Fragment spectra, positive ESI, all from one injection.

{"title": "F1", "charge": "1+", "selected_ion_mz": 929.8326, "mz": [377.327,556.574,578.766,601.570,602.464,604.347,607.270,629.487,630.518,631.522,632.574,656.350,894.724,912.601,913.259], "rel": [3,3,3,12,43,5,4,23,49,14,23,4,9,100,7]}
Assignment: Tentative composition C59H110NO6+. The selected precursor is its M+1 isotope peak. RT = 1546 s

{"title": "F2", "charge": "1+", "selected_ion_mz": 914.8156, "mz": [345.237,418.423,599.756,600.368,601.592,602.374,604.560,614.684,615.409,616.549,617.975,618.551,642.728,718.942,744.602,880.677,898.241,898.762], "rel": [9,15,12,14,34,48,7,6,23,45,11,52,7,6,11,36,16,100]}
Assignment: Tentative composition C58H108NO6+. Some main peaks are unassigned, so the spectrum may be mixed. RT = 1543 s

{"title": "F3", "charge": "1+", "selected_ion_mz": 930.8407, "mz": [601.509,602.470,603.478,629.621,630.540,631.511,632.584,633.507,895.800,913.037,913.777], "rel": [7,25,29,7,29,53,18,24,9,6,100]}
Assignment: Tentative composition C59H112NO6+. This scan alone may not settle the call. Some main peaks are unassigned, so the spectrum may be mixed. RT = 1563 s

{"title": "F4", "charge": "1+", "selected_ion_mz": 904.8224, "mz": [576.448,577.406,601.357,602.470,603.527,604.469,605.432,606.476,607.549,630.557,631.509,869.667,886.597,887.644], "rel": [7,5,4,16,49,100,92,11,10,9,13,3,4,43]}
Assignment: Tentative composition C57H108NO6+. The selected precursor is its M+2 isotope peak. RT = 1546 s

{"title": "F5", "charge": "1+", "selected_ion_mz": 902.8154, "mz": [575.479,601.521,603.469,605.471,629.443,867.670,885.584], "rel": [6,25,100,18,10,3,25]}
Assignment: Tentative composition C57H108NO6+. Some main peaks are unassigned, so the spectrum may be mixed. RT = 1587 s

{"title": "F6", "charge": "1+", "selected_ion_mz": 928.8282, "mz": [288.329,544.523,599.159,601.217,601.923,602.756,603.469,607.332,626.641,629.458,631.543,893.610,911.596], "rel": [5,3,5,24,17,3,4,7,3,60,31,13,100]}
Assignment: Tentative composition C59H110NO6+. This scan alone may not settle the call. Some main peaks are unassigned, so the spectrum may be mixed. RT = 1544 s

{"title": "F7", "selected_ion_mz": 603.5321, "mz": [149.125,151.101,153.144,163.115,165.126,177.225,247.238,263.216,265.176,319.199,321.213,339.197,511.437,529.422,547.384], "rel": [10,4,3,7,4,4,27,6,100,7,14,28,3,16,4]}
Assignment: Tentative composition C39H71O4+. Some main peaks are unassigned, so the spectrum may be mixed. RT = 1578 s

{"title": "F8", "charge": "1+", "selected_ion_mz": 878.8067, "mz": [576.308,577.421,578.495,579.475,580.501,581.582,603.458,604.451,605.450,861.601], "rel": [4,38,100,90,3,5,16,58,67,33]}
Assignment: Tentative composition C55H106NO6+. The selected precursor is its M+2 isotope peak. RT = 1548 s

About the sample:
Species: Mus musculus
Mass spectrometer: LTQ-FT Thermo Scientific
Study design: Lipid droplets were isolated from hepatocytes of mice that were fed normal chow, fasted, or fed a high-fat diet. Lipidomic profiles of triacylglycerols and phospholipids were compared to see how nutritional stress changes the lipid droplet lipidome.
Material: hepatocyte lipid droplets
Treatment: fasted, normal chow diet
Method: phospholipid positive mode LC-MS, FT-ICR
Genotype: wild type
Project: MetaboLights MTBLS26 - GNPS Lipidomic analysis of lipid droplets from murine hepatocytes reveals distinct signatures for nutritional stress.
Tags: murine
